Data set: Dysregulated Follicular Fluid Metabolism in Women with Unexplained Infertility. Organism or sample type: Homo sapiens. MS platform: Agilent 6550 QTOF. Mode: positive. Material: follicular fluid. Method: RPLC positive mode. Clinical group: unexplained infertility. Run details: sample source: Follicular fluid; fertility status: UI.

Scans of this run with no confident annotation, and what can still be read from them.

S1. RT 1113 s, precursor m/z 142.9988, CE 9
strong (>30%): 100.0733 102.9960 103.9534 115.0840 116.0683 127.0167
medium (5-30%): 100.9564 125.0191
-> Reads as inorganic or metal-containing ion. A better scan would help confirm this.

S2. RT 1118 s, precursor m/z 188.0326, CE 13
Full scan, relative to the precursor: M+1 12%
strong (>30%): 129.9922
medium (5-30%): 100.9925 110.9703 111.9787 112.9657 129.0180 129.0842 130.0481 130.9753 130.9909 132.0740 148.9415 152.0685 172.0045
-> Small ions: 129.0180 C5H5O4+. Formula: undetermined. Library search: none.

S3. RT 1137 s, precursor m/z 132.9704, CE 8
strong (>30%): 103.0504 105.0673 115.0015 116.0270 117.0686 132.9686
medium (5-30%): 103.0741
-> Formula: undetermined. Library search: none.

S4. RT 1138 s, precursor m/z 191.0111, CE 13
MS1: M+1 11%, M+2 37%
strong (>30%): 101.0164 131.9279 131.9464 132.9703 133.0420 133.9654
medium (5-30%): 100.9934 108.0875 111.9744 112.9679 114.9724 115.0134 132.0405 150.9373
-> Formula: undetermined. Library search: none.

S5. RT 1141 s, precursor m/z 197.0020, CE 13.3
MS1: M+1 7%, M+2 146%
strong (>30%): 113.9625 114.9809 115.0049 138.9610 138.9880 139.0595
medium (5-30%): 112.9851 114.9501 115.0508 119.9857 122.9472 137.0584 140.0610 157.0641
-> Formula: undetermined. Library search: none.

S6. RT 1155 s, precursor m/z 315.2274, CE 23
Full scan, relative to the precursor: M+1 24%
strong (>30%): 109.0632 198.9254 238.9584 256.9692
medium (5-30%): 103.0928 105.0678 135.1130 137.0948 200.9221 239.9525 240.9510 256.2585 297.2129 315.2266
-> Formula: undetermined. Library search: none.

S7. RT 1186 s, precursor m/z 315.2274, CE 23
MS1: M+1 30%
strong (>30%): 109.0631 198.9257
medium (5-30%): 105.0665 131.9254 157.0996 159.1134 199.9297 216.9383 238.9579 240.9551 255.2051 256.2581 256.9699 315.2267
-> Likely progesterone, CC(=O)C1CCC2C3CCC4=CC(=O)CCC4(C)C3CCC12C (C21H30O2, [M+H]+). Class: Steroids and steroid derivatives. A better scan would help confirm this.
Ranked candidates for C21H30O2 [M+H]+: 0.77 progesterone, CC(=O)C1CCC2C3CCC4=CC(=O)CCC4(C)C3CCC12C; 0.23 not listed
Fragment ions: 109.0631: C7H9O+; 157.0996: C12H13+; 315.2267: C21H31O2+ (precursor)

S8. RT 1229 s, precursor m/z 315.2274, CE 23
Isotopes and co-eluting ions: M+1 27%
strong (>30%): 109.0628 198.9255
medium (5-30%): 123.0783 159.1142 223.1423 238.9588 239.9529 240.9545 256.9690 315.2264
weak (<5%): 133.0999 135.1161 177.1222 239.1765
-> Ion formula probably C19H32NaO2+. A better scan would help confirm this.
